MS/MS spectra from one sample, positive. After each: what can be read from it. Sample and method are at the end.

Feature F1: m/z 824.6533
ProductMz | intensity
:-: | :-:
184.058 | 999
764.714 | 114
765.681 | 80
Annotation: Ion formula probably C48H91NO7P+. This scan alone may not settle the call. RT 23.0 min.

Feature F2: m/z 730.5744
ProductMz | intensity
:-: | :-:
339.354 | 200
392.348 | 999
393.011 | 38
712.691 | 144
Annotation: Composition C41H81NO7P+; not identified further. This scan alone may not settle the call. RT 23.0 min.

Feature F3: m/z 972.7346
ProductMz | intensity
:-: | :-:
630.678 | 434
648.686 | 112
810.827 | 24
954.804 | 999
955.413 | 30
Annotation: Composition C54H102NO13+; not identified further. This scan alone may not settle the call. Much of the strong signal is not assigned to this ion. RT 23.1 min.

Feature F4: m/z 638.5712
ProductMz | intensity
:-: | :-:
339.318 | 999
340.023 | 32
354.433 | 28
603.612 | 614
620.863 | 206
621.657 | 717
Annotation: Ion formula probably C39H76NO5+. This scan alone may not settle the call. Much of the strong signal is not assigned to this ion. RT 23.4 min.

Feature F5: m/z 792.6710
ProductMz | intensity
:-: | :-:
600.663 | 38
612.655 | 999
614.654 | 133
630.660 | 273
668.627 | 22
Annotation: Probably HexCer 42:2;O2, C48H91NO8, as [M+H-H2O]+. This scan alone may not settle the call. Confidence 0.76. RT 23.5 min.

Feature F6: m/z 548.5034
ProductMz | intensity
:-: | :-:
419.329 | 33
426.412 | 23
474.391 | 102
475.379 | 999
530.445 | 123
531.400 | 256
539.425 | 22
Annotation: Composition C35H66NO3+; not identified further. This scan alone may not settle the call. Much of the strong signal is not assigned to this ion. RT 23.5 min.

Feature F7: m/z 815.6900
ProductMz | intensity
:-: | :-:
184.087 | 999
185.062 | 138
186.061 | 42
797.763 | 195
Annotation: Probably SM 42:2;O2, C47H93N2O6P, as [M+H]+. The selected precursor is its M+2 isotope peak. Confidence 0.72. RT 23.5 min.

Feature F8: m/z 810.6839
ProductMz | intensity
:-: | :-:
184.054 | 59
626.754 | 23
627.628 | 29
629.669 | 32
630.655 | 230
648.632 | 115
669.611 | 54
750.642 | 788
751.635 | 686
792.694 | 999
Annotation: Ion formula probably C48H92NO8+. This scan alone may not settle the call. RT 23.5 min.

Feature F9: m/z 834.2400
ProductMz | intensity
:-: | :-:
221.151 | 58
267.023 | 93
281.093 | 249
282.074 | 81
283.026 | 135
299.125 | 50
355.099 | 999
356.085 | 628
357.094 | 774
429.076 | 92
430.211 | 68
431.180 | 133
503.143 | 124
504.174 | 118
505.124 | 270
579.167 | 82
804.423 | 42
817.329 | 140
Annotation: Likely siloxane background ion. This scan alone may not settle the call. Confidence 0.93. RT 23.6 min.

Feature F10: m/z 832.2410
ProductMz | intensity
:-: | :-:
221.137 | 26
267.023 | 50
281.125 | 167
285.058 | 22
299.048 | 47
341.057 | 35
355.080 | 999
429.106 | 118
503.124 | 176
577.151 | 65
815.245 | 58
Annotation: Likely siloxane background ion. This scan alone may not settle the call. Confidence 0.93. RT 23.7 min.

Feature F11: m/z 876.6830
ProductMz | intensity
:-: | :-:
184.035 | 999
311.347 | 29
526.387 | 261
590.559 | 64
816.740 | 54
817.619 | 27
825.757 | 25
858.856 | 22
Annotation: Ion formula probably C52H95NO7P+. This scan alone may not settle the call. RT 23.8 min.

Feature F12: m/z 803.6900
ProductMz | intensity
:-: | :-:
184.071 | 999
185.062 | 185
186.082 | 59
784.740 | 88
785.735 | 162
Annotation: Ion formula probably C46H94N2O6P+. The selected precursor is its M+2 isotope peak. RT 23.9 min.

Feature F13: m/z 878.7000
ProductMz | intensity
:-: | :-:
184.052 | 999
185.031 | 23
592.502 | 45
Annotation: Ion C52H97NO7P+, likely [M+H]+ of C52H96NO7P; structure open. This scan alone may not settle the call. Confidence 0.78. RT 23.9 min.

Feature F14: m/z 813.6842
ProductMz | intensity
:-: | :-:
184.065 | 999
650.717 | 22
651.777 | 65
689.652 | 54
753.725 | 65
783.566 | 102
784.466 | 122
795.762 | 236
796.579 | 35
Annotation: Ion C47H94N2O6P+, likely [M+H]+ of C47H93N2O6P; structure open. Class: Sphingolipids. Confidence 0.83. RT 23.9 min.

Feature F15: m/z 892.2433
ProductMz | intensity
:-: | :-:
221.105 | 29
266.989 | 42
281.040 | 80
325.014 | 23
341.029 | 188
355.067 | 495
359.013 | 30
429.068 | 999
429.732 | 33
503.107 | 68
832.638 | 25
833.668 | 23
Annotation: Likely siloxane background ion. This scan alone may not settle the call. Confidence 0.93. RT 23.9 min.

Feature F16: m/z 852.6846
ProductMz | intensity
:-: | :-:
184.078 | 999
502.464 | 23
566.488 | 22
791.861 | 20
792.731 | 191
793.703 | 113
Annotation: Ion formula probably C50H95NO7P+. This scan alone may not settle the call. RT 24.0 min.

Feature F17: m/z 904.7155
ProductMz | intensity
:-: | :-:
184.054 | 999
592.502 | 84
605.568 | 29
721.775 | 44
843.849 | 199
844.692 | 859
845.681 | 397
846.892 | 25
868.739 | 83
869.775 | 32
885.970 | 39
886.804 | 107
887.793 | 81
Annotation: Ion formula probably C54H99NO7P+. This scan alone may not settle the call. RT 24.0 min.

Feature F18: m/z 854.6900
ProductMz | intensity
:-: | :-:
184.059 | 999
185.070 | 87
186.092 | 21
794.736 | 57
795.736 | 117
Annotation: Ion formula probably C50H95NO7P+. The selected precursor is its M+2 isotope peak. RT 24.0 min.

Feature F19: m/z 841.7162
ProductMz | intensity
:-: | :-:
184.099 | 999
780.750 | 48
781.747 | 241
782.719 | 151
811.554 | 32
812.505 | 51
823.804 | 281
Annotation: Ion formula probably C49H98N2O6P+. This scan alone may not settle the call. RT 24.2 min.

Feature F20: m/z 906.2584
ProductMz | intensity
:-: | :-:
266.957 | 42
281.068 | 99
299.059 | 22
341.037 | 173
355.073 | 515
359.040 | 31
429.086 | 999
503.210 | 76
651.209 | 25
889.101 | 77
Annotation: Likely siloxane background ion. This scan alone may not settle the call. Confidence 0.93. RT 24.3 min.

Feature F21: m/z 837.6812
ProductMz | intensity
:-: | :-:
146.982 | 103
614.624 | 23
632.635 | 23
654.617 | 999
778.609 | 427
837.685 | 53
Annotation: Probably SM 42:1;O2, C47H95N2O6P, as [M+Na]+. Confidence 0.83. RT 24.4 min.
Peak formulas, by exact mass: 146.982: C2H5NaO4P+ | 778.609: C44H86NNaO6P+ (C3H9N lost) | 837.685: C47H95N2NaO6P+ precursor

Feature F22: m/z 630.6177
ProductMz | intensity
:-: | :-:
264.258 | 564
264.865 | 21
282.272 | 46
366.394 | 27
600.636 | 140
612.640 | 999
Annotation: Composition C42H80NO2+; not identified further. This scan alone may not settle the call. Much of the strong signal is not assigned to this ion. RT 24.5 min.

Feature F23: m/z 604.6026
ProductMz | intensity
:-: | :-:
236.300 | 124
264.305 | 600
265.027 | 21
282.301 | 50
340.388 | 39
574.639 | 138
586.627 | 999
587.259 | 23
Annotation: Ion formula probably C40H78NO2+. This scan alone may not settle the call. Much of the strong signal is not assigned to this ion. RT 24.6 min.

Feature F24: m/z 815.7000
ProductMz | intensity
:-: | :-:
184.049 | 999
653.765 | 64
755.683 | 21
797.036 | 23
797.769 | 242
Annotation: Tentatively the lipid SM 42:1;O2 (C47H95N2O6P, [M+H]+). Confidence 0.59. RT 24.8 min.

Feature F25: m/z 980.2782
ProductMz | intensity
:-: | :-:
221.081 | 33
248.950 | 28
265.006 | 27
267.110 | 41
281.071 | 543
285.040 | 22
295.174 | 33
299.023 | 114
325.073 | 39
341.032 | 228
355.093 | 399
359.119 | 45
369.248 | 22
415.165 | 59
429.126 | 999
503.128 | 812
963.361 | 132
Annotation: Ion C45H51NNaO22+, likely [M+Na]+ of C45H51NO22; structure open. This scan alone may not settle the call. Confidence 0.92. RT 24.8 min.
Peak formulas, by exact mass: 299.023: C6H12NaO12+ | 341.032: C8H14NaO13+ | 359.119: C12H23O12+ | 503.128: C35H19O4+

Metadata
Species: Homo sapiens
Mass spectrometer: LTQ Velos ETD
Sample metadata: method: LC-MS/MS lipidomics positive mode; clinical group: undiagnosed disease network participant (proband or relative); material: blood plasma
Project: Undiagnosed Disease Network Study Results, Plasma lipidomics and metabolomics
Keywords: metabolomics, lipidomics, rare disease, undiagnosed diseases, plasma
